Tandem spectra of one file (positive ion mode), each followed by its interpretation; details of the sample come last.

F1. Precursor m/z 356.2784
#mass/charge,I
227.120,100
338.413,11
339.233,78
Best ion formula, uncertain: C20H38NO4+. This scan alone may not settle the call. Much of the strong signal is not assigned to this ion. Elutes at 6.5 min.

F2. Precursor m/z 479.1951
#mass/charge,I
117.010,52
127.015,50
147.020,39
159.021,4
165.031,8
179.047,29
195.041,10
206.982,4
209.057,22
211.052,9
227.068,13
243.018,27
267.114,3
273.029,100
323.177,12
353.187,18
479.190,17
Likely formula C21H36O8P2 ([M+H]+, ion C21H37O8P2+). Confidence 0.81. Elutes at 6.5 min.
Assigned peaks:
479.190 precursor
353.187 C19H30O4P+
323.177 C18H28O3P+
273.029 C7H15O7P2+
243.018 C6H13O6P2+
211.052 C10H12O3P+
209.057 C7H14O5P+
206.982 C2H9O7P2+
195.041 C6H12O5P+
179.047 C6H12O4P+
165.031 C5H10O4P+
147.020 C5H8O3P+
127.015 C2H8O4P+
Possible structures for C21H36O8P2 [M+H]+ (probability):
COP(=O)(OC)OCC1(CO)COP(Oc2ccc(C(C)(C)C)cc2C(C)(C)C)OC1 (in silico): 0.13
something else: 0.87

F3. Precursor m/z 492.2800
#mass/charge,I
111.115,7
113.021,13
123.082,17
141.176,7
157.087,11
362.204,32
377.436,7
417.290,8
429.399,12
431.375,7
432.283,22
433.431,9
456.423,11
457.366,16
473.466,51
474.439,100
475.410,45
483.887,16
Composition C23H42NO10+; not identified further. This scan alone may not settle the call. Elutes at 6.5 min.

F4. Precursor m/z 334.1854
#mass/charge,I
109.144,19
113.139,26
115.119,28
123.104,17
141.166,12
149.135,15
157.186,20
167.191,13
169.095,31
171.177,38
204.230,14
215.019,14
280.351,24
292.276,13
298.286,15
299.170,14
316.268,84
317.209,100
Composition C15H28NO7+; not identified further. This scan alone may not settle the call. Much of the strong signal is not assigned to this ion. Elutes at 6.6 min.

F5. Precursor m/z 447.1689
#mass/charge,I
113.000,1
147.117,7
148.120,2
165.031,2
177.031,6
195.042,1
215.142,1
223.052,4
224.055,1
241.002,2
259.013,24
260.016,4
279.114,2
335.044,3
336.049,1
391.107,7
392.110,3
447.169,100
Mass differences fit C4H8 to 391.107. Low-mass fragments fit 147.117 C11H15+. Formula: undetermined. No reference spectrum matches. Elutes at 6.8 min.

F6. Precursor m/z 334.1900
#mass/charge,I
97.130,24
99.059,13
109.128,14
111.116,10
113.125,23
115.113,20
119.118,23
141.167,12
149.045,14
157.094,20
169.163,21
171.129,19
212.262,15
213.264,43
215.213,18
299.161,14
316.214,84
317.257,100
Low-mass fragments fit 119.118 C5H15N2O+, 111.116 C8H15+. Formula: undetermined. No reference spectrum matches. Elutes at 6.8 min.

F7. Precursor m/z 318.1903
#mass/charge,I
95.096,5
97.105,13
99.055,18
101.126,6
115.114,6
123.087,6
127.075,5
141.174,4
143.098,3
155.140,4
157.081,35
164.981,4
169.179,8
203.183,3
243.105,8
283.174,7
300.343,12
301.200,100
Composition C15H28NO6+; not identified further. This scan alone may not settle the call. Much of the strong signal is not assigned to this ion. Elutes at 6.8 min.

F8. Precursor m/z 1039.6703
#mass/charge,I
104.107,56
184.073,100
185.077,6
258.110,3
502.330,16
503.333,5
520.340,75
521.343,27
Best ion formula, uncertain: C52H101N2O14P2+. Class: Glycerophospholipids. Confidence 0.84. Elutes at 6.9 min.
Assigned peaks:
184.073 C5H15NO4P+
104.107 C5H14NO+

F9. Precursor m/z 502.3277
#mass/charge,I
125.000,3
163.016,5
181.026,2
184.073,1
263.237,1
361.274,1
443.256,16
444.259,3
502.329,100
Best ion formula, uncertain: C26H49NO6P+. Confidence 0.88. Elutes at 6.9 min.
Assigned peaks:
502.329 precursor
443.256 C23H40O6P+ (C3H9N lost)
361.274 C23H37O3+
184.073 C5H15NO4P+
181.026 C5H10O5P+
163.016 C5H8O4P+
125.000 C2H6O4P+

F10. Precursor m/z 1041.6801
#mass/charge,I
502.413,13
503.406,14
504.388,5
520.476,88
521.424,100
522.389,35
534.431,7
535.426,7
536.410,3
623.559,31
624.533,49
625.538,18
Best ion formula, uncertain: C52H101N2O14P2+. What was isolated is the M+2 isotope of that ion. Elutes at 6.9 min.

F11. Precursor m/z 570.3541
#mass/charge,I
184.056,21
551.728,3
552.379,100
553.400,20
Composition C30H53NO7P+; not identified further. This scan alone may not settle the call. Much of the strong signal is not assigned to this ion. Elutes at 7.0 min.

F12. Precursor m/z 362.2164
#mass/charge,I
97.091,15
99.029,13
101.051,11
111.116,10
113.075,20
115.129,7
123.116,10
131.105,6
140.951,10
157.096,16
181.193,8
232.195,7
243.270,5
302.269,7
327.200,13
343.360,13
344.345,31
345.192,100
Composition C17H32NO7+; not identified further. This scan alone may not settle the call. Elutes at 7.0 min.

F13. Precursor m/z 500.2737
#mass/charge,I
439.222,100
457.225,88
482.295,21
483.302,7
Composition C23H44NNaO7P+; not identified further. This scan alone may not settle the call. Elutes at 7.1 min.

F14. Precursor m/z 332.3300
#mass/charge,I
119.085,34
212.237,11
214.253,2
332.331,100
Likely dodecyl-[(4-ethylphenyl)methyl]-dimethylazanium, CCCCCCCCCCCC[N+](C)(C)Cc1ccc(CC)cc1 or a close isomer (C23H42N, [M]+). Confidence 0.72. Elutes at 7.2 min.
Assigned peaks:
332.331 precursor
214.253 C14H32N+
212.237 C14H30N+
119.085 C9H11+
Possible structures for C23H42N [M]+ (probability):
dodecyl-[(4-ethylphenyl)methyl]-dimethylazanium, CCCCCCCCCCCC[N+](C)(C)Cc1ccc(CC)cc1: 0.72
something else: 0.28

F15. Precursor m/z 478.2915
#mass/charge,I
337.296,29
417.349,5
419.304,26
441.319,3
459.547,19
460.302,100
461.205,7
Composition C23H45NO7P+; not identified further. This scan alone may not settle the call. Elutes at 7.2 min.

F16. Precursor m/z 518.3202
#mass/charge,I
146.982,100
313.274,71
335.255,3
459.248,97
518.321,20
A weak lead: LPC 16:0, C24H50NO7P, [M+Na]+. Confidence 0.64. Elutes at 7.3 min.
Assigned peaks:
518.321 precursor
459.248 C21H41NaO7P+ (C3H9N lost)
313.274 C19H37O3+
146.982 C2H5NaO4P+

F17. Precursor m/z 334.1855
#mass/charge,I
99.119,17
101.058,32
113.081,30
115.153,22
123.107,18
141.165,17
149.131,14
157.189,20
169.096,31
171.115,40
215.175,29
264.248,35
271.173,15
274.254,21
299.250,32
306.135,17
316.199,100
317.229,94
Composition C15H28NO7+; not identified further. This scan alone may not settle the call. Elutes at 7.3 min.

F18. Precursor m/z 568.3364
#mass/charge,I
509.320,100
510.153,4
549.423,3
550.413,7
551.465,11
Composition C28H52NNaO7P+; not identified further. This scan alone may not settle the call. Elutes at 7.4 min.

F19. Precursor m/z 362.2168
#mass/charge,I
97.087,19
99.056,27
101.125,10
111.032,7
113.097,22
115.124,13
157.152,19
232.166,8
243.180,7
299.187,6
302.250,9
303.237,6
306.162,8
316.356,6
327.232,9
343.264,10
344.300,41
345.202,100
Composition C17H32NO7+; not identified further. This scan alone may not settle the call. Elutes at 7.4 min.

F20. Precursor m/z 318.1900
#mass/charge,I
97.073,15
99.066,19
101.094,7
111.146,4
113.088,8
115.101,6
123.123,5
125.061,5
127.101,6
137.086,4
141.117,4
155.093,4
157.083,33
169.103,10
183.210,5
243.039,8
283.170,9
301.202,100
Composition C15H28NO6+; not identified further. This scan alone may not settle the call. Much of the strong signal is not assigned to this ion. Elutes at 7.4 min.

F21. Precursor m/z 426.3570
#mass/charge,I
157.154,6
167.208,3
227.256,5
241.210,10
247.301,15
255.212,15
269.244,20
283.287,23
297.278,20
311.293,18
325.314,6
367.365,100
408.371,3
Best ion formula, uncertain: C25H48NO4+. This scan alone may not settle the call. Elutes at 7.5 min.

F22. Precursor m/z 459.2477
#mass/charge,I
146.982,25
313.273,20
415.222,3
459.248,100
Tentatively C=COP(=O)(O)OCC(O)COC(=O)CCCCCCCCCCCCCCC or a related isomer (C21H41O7P, [M+Na]+). Class: Glycerophospholipids. Confidence 0.51. Elutes at 7.6 min.
Assigned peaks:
459.248 precursor
313.273 C19H37O3+
146.982 C2H5NaO4P+
Possible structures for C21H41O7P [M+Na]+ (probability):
C=COP(=O)(O)OCC(O)COC(=O)CCCCCCCCCCCCCCC: 0.25
CCCCCCCCCCCCCCCC(=O)OCC(O)COP1(=O)OCCO1 (in silico): 0.10
something else: 0.65

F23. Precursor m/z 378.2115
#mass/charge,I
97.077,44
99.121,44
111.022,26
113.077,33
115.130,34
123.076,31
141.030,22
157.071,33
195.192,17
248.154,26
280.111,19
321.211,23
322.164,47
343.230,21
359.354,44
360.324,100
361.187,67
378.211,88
Formula: undetermined. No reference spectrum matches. Elutes at 7.7 min.

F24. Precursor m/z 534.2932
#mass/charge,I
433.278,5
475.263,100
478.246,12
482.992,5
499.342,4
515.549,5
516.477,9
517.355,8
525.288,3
Composition C24H50KNO7P+; not identified further. This scan alone may not settle the call. Much of the strong signal is not assigned to this ion. Elutes at 7.7 min.

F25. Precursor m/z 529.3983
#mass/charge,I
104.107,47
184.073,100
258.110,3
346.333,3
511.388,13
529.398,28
Mass differences fit H2O to 511.388. Ranked ion formulas (unconfirmed): C32H53N2O4+ (score 0.84, explains 89%); C25H58N2O7P+ (score 0.14, explains 100%). Top candidate: [M+H]+ of C32H52N2O4. Assuming C32H53N2O4+: main product ions: 511.388 C32H51N2O3+, 104.107 C5H14NO+. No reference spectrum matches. Elutes at 7.7 min.

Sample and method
Source: Homo sapiens
Instrument: LTQ Velos ETD
Method: LC-MS/MS lipidomics, positive mode
Material: blood plasma
Study: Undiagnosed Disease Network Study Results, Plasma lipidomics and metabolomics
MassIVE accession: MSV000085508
